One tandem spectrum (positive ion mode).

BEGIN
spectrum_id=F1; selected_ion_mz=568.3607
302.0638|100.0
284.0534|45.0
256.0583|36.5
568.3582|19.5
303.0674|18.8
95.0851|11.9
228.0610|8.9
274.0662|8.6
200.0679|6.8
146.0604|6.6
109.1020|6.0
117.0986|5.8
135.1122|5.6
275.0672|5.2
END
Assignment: Low-mass fragments fit 95.0851 C7H11+. Retention time: 414 s.

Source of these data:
Sample origin: Homo sapiens
Mass spectrometer: maXis
Extract: 90% ethanol
Material: feces (swab extract)
Study: AMG 500 09202016
Keywords: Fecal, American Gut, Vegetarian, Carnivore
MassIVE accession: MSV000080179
